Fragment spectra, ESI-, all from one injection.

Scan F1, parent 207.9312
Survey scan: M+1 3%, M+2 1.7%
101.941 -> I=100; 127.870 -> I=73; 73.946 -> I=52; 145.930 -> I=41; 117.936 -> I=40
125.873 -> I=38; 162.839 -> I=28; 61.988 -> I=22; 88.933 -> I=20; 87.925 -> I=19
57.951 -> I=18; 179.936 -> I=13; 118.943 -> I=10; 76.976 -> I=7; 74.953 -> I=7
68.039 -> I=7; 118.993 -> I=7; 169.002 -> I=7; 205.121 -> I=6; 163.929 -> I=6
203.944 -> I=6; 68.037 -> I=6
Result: Likely inorganic or metal-containing ion. Estimated probability 0.80. tR 196 s. CE 35.

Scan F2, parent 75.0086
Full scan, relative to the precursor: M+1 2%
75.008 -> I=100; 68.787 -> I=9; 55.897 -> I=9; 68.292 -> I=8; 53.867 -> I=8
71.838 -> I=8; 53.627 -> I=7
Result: Composition C2H3O3-; not identified further. This scan alone may not settle the call. tR 196 s. CE 35.

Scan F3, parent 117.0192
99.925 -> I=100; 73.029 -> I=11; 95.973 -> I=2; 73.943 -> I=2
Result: Ion formula probably C4H5O4-. This scan alone may not settle the call. Much of the strong signal is not assigned to this ion. The spectrum may be mixed. tR 197 s. CE 35.

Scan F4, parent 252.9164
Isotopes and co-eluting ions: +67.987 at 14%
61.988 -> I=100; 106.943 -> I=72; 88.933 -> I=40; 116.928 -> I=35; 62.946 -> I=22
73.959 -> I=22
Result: Likely inorganic or metal-containing ion. Estimated probability 0.80. tR 198 s. CE 35.

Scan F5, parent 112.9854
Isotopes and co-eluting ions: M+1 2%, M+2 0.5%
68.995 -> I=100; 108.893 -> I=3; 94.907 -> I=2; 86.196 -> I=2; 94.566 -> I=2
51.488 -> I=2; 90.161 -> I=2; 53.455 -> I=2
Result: Tentatively Trifluoroacetic acid, O=C(O)C(F)(F)F (C2HF3O2, [M-H]-). Estimated probability 0.60. tR 198 s. CE 35.
Fragment ions: 68.995 = CF3- (loss of CO2)
Possible structures for C2HF3O2 [M-H]- (probability): Trifluoroacetic acid, O=C(O)C(F)(F)F 0.60; not listed 0.40

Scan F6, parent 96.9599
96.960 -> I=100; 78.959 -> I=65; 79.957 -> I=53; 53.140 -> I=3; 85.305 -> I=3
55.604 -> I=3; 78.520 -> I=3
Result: Likely inorganic or metal-containing ion. This scan alone may not settle the call. Estimated probability 0.78. tR 199 s. CE 35.

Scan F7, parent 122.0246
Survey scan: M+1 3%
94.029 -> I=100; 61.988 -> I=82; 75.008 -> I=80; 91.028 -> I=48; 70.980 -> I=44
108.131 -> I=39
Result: Ion formula probably C6H4NO2-. This scan alone may not settle the call. Much of the strong signal is not assigned to this ion. tR 199 s. CE 35.

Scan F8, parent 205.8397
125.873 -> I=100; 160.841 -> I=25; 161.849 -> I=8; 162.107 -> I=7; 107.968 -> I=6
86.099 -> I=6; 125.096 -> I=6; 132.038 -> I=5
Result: Likely inorganic or metal-containing ion. Estimated probability 0.80. tR 199 s. CE 35.

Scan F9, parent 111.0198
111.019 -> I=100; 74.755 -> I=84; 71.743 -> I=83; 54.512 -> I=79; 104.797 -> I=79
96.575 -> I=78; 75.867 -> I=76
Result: Ion formula probably C4H3N2O2-. Possibly formed in the source. Much of the strong signal is not assigned to this ion. tR 199 s. CE 35.

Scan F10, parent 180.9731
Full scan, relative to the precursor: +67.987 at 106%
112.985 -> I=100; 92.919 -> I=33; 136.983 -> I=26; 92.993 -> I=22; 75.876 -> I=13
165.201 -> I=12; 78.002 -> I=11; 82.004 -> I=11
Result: Likely inorganic or metal-containing ion. Estimated probability 0.80. tR 201 s. CE 35.

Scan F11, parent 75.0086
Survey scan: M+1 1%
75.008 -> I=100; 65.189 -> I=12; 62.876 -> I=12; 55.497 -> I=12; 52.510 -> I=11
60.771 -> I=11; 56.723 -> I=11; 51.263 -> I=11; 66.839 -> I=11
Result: Composition C2H3O3-; not identified further. This scan alone may not settle the call. tR 202 s. CE 35.

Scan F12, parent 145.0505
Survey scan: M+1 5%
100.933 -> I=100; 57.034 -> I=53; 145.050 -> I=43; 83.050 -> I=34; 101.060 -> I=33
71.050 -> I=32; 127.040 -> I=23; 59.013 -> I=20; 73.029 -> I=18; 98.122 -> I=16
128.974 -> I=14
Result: Composition C6H9O4-; not identified further. Estimated probability 0.98. tR 202 s. CE 35.
Fragment ions: 145.050 = C6H9O4- (precursor); 127.040 = C6H7O3- (loss of H2O); 101.060 = C5H9O2- (loss of CO2); 83.050 = C5H7O- (loss of CH2O3); 73.029 = C3H5O2- (loss of C3H4O2); 71.050 = C4H7O- (loss of C2H2O3); 59.013 = C2H3O2- (loss of C4H6O2); 57.034 = C3H5O- (loss of C3H4O3)

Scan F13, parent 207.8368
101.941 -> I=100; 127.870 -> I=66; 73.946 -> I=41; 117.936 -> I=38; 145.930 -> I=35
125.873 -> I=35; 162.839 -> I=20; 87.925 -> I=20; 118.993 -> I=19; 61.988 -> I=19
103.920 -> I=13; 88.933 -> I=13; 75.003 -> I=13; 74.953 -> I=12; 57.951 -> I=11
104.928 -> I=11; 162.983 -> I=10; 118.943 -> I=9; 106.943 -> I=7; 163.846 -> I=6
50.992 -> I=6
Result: Likely inorganic or metal-containing ion. Estimated probability 0.80. The spectrum may be mixed. tR 204 s. CE 35.

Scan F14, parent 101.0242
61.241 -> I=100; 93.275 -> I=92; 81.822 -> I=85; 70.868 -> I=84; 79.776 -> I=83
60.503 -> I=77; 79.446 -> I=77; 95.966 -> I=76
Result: Ion formula probably C4H5O3-. Possibly formed in the source. Much of the strong signal is not assigned to this ion. tR 205 s. CE 35.

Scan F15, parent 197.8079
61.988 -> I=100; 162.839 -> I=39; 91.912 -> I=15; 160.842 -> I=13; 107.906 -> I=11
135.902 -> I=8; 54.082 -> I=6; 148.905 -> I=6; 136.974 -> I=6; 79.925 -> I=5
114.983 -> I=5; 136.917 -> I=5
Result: Likely inorganic or metal-containing ion. This scan alone may not settle the call. Estimated probability 0.78. The spectrum may be mixed. tR 206 s. CE 35.

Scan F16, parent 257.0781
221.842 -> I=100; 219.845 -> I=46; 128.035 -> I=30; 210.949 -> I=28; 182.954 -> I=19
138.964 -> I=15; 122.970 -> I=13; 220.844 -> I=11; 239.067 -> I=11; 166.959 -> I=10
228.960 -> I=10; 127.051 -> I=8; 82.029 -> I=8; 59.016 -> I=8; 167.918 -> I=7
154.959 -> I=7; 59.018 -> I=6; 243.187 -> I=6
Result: Likely inorganic or metal-containing ion. Estimated probability 0.80. The spectrum may be mixed. tR 208 s. CE 35.

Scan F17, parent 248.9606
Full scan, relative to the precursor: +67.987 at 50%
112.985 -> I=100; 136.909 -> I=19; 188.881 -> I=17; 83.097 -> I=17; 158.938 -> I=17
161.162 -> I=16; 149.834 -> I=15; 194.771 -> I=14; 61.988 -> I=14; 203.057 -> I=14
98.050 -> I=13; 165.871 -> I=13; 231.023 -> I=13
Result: Likely inorganic or metal-containing ion. This scan alone may not settle the call. Estimated probability 0.78. tR 208 s. CE 35.

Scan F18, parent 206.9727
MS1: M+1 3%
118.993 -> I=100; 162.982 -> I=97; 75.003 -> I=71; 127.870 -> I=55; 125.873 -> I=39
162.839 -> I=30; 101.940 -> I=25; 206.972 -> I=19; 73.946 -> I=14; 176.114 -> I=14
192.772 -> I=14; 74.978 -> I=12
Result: Likely inorganic or metal-containing ion. Estimated probability 0.80. tR 209 s. CE 35.

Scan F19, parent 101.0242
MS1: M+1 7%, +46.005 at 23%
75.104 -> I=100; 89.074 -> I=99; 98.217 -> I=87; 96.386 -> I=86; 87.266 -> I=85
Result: Ion formula probably C4H5O3-. Possibly formed in the source. Much of the strong signal is not assigned to this ion. tR 210 s. CE 35.

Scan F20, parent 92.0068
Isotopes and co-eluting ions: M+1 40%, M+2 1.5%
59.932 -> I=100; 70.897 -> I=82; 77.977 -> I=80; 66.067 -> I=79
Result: Likely inorganic or metal-containing ion. Estimated probability 0.65. tR 211 s. CE 35.

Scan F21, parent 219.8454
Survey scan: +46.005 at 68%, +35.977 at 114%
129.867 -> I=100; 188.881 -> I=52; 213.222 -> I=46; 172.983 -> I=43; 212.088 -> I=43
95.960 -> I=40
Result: Likely inorganic or metal-containing ion. Estimated probability 0.65. tR 211 s. CE 35.

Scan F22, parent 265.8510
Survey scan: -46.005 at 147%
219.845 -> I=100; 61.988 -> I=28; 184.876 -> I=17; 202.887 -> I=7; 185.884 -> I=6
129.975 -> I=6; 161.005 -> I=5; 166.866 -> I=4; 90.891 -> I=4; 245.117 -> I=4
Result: Likely inorganic or metal-containing ion. Estimated probability 0.80. tR 212 s. CE 35.

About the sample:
Organism or sample type: Vibrio cholerae
Mass spectrometer: Thermo Fusion Orbitrap
Method: rp neg
Material: bacterial cells
Strain: N16961 background
Sample: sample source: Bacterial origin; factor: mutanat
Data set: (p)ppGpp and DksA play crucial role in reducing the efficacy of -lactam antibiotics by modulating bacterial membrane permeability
